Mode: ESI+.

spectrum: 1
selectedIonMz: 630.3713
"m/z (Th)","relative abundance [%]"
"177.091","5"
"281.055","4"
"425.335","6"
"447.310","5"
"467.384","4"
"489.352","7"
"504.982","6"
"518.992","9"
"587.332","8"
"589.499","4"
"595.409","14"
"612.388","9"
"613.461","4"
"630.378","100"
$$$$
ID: Mass differences fit C2H8NO4P to 489.352. No formula scored well. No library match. tR 2.5 min.

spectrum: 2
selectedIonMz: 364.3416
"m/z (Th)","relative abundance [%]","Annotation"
"57.072","1",""
"71.087","2",""
"86.071","4",""
"89.060","22",""
"107.070","2",""
"133.086","9",""
"151.096","100","C6H15O4+"
"285.281","2",""
"290.276","2",""
"315.179","2",""
"329.201","1",""
"329.258","5",""
"347.256","3",""
"347.316","85","C20H43O4+ loss of NH3"
$$$$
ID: [M+NH4]+ of C20H42O4; probably 2-[2-(2-tetradecoxyethoxy)ethoxy]ethanol, CCCCCCCCCCCCCCOCCOCCOCCO or a near isomer. Likely class: Organooxygen compounds. tR 2.8 min.
Candidates for C20H42O4 [M+NH4]+, with the chance of each: 2-[2-(2-tetradecoxyethoxy)ethoxy]ethanol, CCCCCCCCCCCCCCOCCOCCOCCO, p=0.71; other, p=0.29

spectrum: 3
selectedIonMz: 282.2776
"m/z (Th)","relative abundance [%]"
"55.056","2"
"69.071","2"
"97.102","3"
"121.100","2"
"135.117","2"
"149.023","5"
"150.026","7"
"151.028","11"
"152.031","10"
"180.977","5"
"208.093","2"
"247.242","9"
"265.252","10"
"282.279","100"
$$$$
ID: Best ion formula, uncertain: C18H36NO+. tR 2.8 min.

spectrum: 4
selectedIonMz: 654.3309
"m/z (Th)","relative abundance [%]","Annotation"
"337.024","3",""
"393.087","4",""
"469.118","3",""
"525.180","12","C25H35O8P2+ loss of C8H19N"
"581.242","31","C29H43O8P2+ loss of C4H11N"
"635.278","1",""
"637.304","100","C33H51O8P2+ loss of NH3"
"654.331","14","C33H54NO8P2+ (precursor)"
$$$$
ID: Tentatively CC(C)(C)c1ccc(OP2(=O)OCC3(CO2)COP(=O)(Oc2ccc(C(C)(C)C)cc2C(C)(C)C)OC3)c(C(C)(C)C)c1 (C33H50O8P2, [M+NH4]+). tR 2.7 min.
Candidates for C33H50O8P2 [M+NH4]+, with the chance of each: CC(C)(C)c1ccc(OP2(=O)OCC3(CO2)COP(=O)(Oc2ccc(C(C)(C)C)cc2C(C)(C)C)OC3)c(C(C)(C)C)c1, p=0.63; other, p=0.37

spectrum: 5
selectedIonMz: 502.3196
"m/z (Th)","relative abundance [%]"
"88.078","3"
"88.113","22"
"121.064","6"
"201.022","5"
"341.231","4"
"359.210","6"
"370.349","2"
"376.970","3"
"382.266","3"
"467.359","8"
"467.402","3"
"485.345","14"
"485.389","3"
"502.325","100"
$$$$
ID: Small ions: 88.113 C5H14N+. No formula scored well. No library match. tR 3.0 min.

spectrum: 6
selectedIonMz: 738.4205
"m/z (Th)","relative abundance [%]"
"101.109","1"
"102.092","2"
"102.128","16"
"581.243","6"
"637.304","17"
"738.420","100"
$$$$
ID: Small ions: 102.128 C6H16N+, 102.092 C5H12NO+. No formula scored well. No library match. tR 2.8 min.

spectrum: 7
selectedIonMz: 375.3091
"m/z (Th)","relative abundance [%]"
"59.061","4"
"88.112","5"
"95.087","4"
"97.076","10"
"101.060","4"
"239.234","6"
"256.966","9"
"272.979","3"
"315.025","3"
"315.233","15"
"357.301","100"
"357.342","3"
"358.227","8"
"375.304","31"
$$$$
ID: Small ions: 97.076 C5H9N2+, 88.112 C5H14N+. Formula candidates: C21H43O5+ (24% of fragment height). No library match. tR 2.6 min.

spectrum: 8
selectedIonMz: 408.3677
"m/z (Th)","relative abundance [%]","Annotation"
"89.061","11",""
"107.070","1",""
"133.086","14",""
"149.024","2",""
"151.096","4",""
"177.112","6",""
"195.123","100","C8H19O5+"
"251.041","1",""
"391.291","1",""
"391.343","74","C22H47O5+ loss of NH3"
"408.370","57","C22H50NO5+ (precursor)"
$$$$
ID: [M+NH4]+ of C22H46O5; a weak lead is 2-[2-[2-(2-tetradecoxyethoxy)ethoxy]ethoxy]ethanol, CCCCCCCCCCCCCCOCCOCCOCCOCCO or something close to it. Likely class: Organooxygen compounds. tR 2.7 min.
Candidates for C22H46O5 [M+NH4]+, with the chance of each: 2-[2-[2-(2-tetradecoxyethoxy)ethoxy]ethoxy]ethanol, CCCCCCCCCCCCCCOCCOCCOCCOCCO, p=0.51; other, p=0.49

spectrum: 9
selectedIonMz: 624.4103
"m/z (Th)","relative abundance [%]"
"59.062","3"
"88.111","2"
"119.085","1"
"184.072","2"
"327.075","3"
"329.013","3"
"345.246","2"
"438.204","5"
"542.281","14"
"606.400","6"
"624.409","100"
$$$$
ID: Mass differences fit H2O to 606.400. Small ions: 119.085 C9H11+, 88.111 C5H14N+. No formula scored well. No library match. tR 2.6 min.

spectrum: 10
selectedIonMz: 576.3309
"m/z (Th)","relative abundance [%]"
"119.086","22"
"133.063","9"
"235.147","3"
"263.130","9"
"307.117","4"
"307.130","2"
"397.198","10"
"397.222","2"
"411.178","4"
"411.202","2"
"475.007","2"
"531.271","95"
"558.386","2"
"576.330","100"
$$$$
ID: Mass differences fit C2H7N to 531.271. Small ions: 119.086 C9H11+. No formula scored well. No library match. tR 2.7 min.

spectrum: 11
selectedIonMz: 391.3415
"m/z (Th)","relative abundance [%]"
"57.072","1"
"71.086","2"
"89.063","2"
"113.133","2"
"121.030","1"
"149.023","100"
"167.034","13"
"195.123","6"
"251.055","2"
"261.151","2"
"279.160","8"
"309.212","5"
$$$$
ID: Ion formula C22H47O5+; adduct and structure open. Another ion of the same compound would help confirm this. tR 2.7 min.

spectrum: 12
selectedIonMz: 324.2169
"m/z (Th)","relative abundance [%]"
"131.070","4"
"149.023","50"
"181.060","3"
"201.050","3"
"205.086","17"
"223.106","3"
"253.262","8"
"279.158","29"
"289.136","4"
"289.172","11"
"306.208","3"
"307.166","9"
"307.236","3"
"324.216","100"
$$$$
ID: Mass differences fit C2H7N to 279.158. Formula candidates: C18H30NO4+ (40% of fragment height). If right, neutral C18H29NO4, [M+H]+. Under C18H30NO4+: peaks explained: 306.208 C18H28NO3+, 279.158 C16H23O4+, 149.023 C8H5O3+, 131.070 C6H11O3+. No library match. tR 2.6 min.

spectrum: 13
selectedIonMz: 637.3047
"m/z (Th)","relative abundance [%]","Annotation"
"239.046","1",""
"337.023","6",""
"393.087","6","C15H23O8P2+"
"469.117","4","C21H27O8P2+ loss of C12H24"
"525.181","19","C25H35O8P2+ loss of C8H16"
"581.243","59","C29H43O8P2+ loss of C4H8"
"635.276","1",""
"637.305","100","C33H51O8P2+ (precursor)"
$$$$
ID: Best ion formula, uncertain: C33H51O8P2+. Another ion of the same compound would help confirm this. tR 2.7 min.

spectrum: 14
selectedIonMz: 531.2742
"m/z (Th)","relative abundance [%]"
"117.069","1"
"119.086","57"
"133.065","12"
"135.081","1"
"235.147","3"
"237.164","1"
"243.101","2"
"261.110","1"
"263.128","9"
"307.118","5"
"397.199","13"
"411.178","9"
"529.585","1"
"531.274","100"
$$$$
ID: Small ions: 119.086 C9H11+. Formula candidates: C33H39O6+ (94% of fragment height). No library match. tR 2.7 min.

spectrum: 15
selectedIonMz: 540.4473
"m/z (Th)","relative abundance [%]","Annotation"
"89.060","5",""
"133.086","11",""
"177.112","5",""
"221.137","2",""
"239.149","1",""
"283.173","2",""
"309.192","1",""
"327.202","48","C14H31O8+"
"480.202","1",""
"523.421","10","C28H59O8+ loss of NH3"
"538.730","1",""
"540.448","100","C28H62NO8+ (precursor)"
$$$$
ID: C28H62NO8+; most likely C28H58O8 as [M+NH4]+. No structure assigned. tR 2.5 min.
Candidates for C28H58O8 [M+NH4]+, with the chance of each: CCCCCCCCCCCCCCOCCOCCOCCOCCOCCOCCOCCO, p=0.26; CCCCCCCCCCCCC(C)OCCOCCOCCOCCOCCOCCOCCO (in silico), p=0.06; other, p=0.68

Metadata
Run type: pooled QC
Method: QTOF positive mode
Data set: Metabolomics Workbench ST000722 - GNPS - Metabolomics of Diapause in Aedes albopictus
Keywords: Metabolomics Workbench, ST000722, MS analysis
